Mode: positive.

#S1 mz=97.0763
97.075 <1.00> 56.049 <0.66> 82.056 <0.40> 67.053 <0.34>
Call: Composition C5H9N2+; not identified further. It comes off at 11.5 min.

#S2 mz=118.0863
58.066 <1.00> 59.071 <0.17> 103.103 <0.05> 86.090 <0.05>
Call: Composition C5H12NO2+; not identified further. It comes off at 13.2 min.

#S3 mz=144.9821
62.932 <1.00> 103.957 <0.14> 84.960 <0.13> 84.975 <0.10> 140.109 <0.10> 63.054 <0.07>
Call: Likely inorganic or metal-containing ion. This scan alone may not settle the call. (p = 0.78). It comes off at 12.8 min.

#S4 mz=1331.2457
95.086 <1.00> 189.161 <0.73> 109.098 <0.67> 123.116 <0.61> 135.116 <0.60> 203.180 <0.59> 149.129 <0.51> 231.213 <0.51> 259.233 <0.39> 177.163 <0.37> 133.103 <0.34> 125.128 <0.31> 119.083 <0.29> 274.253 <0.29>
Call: No annotation. It comes off at 12.2 min.

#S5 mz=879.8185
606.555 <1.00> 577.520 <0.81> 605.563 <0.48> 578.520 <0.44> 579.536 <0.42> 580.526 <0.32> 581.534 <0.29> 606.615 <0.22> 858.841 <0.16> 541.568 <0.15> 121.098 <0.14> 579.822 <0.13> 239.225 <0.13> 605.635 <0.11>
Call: Tentative composition C55H108NO6+. The selected precursor is its M+1 isotope peak. It comes off at 11.4 min.

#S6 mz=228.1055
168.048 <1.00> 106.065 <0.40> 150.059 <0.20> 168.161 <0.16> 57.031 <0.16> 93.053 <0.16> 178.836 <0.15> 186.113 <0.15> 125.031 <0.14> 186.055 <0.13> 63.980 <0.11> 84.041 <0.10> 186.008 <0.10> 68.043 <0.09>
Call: Tentative composition C11H18NO2S+. (p = 0.57). It comes off at 11.2 min.
Assigned peaks: 106.065 = C7H8N+; 150.059 = C5H12NO2S+ (loss of C6H6); 168.048 = C8H10NOS+ (loss of C3H8O)

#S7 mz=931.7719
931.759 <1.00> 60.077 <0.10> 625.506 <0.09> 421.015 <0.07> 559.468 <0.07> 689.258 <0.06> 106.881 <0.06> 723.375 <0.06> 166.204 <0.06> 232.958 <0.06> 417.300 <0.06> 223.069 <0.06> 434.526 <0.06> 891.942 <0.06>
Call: Composition C59H104NaO6+; not identified further. Another ion of the same compound would help confirm this. It comes off at 10.8 min.

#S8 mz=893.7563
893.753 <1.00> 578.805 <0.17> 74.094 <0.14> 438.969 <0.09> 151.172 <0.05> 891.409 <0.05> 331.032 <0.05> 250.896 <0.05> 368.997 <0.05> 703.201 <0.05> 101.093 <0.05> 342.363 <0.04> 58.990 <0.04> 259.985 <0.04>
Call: Composition C56H102NaO6+; not identified further. Another ion of the same compound would help confirm this. It comes off at 10.8 min.

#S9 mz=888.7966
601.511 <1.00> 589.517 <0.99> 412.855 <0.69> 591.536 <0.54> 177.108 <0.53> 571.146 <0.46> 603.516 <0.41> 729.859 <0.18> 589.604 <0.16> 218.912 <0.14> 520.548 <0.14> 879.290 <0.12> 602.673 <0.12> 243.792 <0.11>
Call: Tentative composition C56H106NO6+. This scan alone may not settle the call. It comes off at 10.8 min.

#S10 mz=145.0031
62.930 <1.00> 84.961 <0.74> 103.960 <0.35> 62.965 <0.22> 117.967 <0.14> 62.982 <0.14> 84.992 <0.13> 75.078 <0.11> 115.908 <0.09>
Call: Likely inorganic or metal-containing ion. (p = 0.65). It comes off at 12.8 min.

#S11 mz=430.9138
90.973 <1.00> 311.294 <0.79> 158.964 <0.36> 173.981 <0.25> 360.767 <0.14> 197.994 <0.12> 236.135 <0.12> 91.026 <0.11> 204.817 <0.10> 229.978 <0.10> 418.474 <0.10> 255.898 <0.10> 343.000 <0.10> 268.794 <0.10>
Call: Likely inorganic or metal-containing ion. (p = 0.65). It comes off at 12.7 min.

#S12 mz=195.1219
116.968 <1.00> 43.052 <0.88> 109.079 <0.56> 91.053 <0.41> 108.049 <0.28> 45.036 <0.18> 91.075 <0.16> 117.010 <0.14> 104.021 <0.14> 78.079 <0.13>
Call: Not annotated. It comes off at 12.6 min.

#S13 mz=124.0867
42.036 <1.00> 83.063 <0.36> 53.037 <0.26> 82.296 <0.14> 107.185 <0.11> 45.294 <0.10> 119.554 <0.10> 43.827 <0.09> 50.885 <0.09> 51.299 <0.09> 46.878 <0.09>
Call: Tentative composition C6H10N3+. Much of the strong signal is not assigned to this ion. It comes off at 11.3 min.

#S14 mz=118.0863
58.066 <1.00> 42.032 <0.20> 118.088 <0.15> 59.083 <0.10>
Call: Composition C5H12NO2+; not identified further. It comes off at 10.9 min.

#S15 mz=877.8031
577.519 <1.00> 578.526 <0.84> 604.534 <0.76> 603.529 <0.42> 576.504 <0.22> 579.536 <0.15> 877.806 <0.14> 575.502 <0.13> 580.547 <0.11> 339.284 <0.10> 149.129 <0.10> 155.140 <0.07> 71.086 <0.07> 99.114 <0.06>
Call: Tentative composition C55H106NO6+. It comes off at 11.1 min.

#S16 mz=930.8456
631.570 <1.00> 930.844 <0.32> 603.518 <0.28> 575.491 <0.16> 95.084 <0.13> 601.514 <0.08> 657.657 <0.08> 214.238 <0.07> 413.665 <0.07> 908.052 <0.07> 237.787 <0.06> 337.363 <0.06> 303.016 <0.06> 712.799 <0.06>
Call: Tentative composition C59H112NO6+. (p = 0.80). It comes off at 11.4 min.
Assigned peaks: 575.491 = C36H65NO4+•; 601.514 = C39H69O4+; 603.518 = C38H69NO4+•; 930.844 = precursor

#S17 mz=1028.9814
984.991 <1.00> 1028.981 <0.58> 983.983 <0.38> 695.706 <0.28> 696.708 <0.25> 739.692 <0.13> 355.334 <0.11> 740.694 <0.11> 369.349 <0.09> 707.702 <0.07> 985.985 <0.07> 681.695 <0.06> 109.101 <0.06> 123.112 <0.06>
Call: Mass differences fit CO2 to 984.991. It comes off at 12.3 min.

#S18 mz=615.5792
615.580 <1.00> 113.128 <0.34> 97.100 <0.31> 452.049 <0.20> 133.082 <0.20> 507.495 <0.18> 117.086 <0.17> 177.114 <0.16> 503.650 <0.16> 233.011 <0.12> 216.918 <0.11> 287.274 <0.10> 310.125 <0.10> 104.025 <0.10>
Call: Tentative composition C38H76N2NaO2+. Another ion of the same compound would help confirm this. It comes off at 11.3 min.

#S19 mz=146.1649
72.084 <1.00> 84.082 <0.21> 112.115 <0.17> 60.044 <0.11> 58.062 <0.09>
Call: Tentative composition C7H20N3+. This spectrum alone may not be enough to confirm it. Much of the strong signal is not assigned to this ion. It comes off at 12.7 min.

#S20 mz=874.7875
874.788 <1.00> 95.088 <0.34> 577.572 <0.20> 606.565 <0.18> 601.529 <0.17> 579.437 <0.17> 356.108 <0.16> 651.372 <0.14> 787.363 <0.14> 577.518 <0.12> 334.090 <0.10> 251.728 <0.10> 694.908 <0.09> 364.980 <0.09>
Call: Tentative composition C55H104NO6+. It comes off at 11.3 min.

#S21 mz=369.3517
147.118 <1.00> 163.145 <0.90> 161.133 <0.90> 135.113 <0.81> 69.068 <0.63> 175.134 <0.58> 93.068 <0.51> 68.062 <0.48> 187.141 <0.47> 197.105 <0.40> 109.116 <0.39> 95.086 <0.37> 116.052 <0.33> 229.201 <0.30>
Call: Composition C27H45+; not identified further. This scan alone may not settle the call. Much of the strong signal is not assigned to this ion. It comes off at 11.5 min.

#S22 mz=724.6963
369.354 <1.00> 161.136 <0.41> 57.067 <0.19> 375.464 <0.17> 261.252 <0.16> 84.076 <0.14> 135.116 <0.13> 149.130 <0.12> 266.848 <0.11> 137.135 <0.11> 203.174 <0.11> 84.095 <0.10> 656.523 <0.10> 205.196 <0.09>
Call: Composition C49H90NO2+; not identified further. Much of the strong signal is not assigned to this ion. It comes off at 12.2 min.

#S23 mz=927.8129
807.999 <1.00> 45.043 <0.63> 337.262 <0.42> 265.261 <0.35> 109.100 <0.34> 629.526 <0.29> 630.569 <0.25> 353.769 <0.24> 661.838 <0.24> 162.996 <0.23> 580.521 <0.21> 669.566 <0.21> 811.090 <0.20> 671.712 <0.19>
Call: No annotation. It comes off at 10.7 min.

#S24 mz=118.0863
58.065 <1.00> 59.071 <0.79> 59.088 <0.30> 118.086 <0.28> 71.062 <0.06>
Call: Composition C5H12NO2+; not identified further. It comes off at 13.8 min.

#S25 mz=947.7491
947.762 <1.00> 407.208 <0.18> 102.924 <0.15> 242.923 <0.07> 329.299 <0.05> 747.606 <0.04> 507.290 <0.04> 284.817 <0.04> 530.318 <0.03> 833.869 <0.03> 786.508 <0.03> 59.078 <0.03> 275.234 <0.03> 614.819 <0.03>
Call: Tentative composition C59H104KO6+. Another ion of the same compound would help confirm this. It comes off at 10.9 min.

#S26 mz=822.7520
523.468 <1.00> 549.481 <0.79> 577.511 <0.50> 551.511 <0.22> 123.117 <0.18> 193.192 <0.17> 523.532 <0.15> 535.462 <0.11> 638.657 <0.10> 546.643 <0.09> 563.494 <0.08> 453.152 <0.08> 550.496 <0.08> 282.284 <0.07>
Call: Likely formula C51H96O6 ([M+NH4]+, ion C51H100NO6+). It comes off at 10.6 min.

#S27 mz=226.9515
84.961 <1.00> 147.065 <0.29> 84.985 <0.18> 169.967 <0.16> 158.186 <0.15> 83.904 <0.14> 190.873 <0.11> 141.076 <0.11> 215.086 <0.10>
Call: Likely inorganic or metal-containing ion. (p = 0.65). It comes off at 11.3 min.

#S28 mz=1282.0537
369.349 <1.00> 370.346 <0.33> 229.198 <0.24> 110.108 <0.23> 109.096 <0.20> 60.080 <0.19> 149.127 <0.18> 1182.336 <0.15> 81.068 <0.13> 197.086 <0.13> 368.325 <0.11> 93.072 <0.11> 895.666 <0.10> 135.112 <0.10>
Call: No annotation. It comes off at 12.1 min.

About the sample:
Preparation in this study: Urine frozen at -80 C; analysed by Q-TOF LC-MS/MS in positive mode; pooled group samples injected at two volumes.
Sample: run type: pooled QC; method: Q-TOF LC-MS/MS positive mode
Data set: Metabolomics Workbench ST000329 - GNPS - Minimal change disease and focal segmental sclerosis in urine
MassIVE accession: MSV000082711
